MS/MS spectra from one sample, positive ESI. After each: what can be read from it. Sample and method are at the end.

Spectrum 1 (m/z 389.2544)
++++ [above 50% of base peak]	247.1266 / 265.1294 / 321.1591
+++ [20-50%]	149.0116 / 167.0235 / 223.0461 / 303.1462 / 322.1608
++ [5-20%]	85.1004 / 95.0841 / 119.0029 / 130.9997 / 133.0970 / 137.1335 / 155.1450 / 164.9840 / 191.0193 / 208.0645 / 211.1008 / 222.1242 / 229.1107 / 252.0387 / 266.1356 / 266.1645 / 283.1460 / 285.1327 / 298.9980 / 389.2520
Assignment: Fragments with one fitting formula: 133.0970 C5H13N2O2+, 85.1004 C6H13+. No confident formula. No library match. tR 340 s.

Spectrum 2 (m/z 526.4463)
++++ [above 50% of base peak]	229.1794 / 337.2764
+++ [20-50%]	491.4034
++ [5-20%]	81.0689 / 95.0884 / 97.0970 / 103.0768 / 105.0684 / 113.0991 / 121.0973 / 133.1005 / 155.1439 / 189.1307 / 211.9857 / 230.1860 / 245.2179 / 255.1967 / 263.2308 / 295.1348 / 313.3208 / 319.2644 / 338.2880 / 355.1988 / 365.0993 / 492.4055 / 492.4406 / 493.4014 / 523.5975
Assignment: Ion C31H60NO5+, likely [M+NH4]+ of C31H56O5; structure open. tR 600 s.

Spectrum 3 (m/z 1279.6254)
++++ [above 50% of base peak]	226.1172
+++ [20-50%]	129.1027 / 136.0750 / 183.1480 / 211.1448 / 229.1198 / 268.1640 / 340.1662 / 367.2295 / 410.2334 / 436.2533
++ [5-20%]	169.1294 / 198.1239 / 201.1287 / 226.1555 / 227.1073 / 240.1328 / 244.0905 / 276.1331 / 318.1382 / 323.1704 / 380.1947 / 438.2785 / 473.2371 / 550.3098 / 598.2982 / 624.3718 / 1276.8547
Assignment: Fragments with one fitting formula: 129.1027 C6H13N2O+. No confident formula. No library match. tR 308 s.

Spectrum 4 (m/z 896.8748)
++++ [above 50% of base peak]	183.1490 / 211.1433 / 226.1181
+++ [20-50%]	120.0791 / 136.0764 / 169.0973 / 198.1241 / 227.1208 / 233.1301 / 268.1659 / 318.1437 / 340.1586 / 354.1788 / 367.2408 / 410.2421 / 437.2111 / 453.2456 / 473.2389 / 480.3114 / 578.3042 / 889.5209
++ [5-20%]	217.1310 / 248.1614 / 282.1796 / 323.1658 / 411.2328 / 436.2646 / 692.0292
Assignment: Fragments with one fitting formula: 169.0973 C8H13N2O2+. No confident formula. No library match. tR 280 s.

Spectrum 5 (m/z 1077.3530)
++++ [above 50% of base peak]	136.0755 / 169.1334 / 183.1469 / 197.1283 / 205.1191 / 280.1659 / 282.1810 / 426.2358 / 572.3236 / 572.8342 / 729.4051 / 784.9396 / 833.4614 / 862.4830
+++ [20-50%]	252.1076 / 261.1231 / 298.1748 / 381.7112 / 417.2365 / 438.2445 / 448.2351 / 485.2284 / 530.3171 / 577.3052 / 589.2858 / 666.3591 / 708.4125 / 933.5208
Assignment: Fragments with one fitting formula: 169.1334 C9H17N2O+, 136.0755 C8H10NO+. Commonly read as 136.0755 (tyrosine immonium), though other structures fit. No confident formula. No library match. tR 274 s.

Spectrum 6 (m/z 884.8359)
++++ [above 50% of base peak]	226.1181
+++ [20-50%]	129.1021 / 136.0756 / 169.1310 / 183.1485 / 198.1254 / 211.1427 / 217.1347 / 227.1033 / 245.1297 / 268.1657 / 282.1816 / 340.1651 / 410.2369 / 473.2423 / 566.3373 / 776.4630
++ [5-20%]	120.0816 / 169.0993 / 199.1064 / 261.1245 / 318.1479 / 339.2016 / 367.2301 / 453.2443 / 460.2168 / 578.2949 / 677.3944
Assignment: Fragments with one fitting formula: 136.0756 C8H10NO+, 129.1021 C6H13N2O+. Commonly read as 136.0756 (tyrosine immonium), though other structures fit. No confident formula. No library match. tR 284 s.

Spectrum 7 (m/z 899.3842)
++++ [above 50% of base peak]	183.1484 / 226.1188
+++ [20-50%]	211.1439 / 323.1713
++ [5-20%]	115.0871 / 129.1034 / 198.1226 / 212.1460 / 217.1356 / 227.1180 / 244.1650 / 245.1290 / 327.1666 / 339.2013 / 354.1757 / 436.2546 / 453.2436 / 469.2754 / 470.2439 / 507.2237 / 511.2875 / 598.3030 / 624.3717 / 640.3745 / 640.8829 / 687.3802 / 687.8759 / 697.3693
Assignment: Fragments with one fitting formula: 115.0871 C5H11N2O+. No confident formula. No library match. tR 298 s.

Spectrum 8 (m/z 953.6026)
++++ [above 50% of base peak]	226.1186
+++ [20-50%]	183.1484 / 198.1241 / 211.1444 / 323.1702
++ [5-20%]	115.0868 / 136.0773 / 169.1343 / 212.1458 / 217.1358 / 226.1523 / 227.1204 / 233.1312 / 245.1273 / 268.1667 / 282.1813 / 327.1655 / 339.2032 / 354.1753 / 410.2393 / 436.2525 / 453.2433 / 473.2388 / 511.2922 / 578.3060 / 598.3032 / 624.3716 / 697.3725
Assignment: Fragments with one fitting formula: 115.0868 C5H11N2O+. No confident formula. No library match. tR 299 s.

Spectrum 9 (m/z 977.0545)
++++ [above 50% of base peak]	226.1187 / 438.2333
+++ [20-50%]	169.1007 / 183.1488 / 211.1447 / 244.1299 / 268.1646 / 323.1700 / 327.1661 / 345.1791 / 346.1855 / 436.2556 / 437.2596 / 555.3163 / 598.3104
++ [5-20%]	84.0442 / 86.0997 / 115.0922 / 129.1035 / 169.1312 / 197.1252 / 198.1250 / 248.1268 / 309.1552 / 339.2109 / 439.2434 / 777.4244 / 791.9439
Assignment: Fragments with one fitting formula: 169.1007 C13H13+, 84.0442 C4H6NO+. No confident formula. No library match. tR 294 s.

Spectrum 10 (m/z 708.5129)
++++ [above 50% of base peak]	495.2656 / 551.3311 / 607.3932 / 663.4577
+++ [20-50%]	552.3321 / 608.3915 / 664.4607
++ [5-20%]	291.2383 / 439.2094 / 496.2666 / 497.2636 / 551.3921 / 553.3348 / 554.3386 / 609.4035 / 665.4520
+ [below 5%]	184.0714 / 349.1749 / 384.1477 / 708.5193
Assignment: Formula candidates: C51H66NO+ (score 0.16, explains 53%). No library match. tR 671 s.

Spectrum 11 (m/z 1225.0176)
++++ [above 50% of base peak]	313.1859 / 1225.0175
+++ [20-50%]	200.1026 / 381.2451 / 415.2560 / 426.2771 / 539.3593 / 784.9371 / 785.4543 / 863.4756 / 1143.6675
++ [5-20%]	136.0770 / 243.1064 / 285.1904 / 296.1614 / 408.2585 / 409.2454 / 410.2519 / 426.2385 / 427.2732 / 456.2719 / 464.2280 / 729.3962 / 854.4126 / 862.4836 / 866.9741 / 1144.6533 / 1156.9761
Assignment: No confident formula. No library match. tR 259 s.

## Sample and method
Sample origin: Homo sapiens
Instrument: maXis
Study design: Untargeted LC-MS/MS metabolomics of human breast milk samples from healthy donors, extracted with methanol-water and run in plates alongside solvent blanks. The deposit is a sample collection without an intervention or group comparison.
Sample: method: positive ESI, C18 RP-UPLC, maXis Impact, 5 uL injection; material: breast milk; clinical group: healthy; extract: methanol-water (4:1)
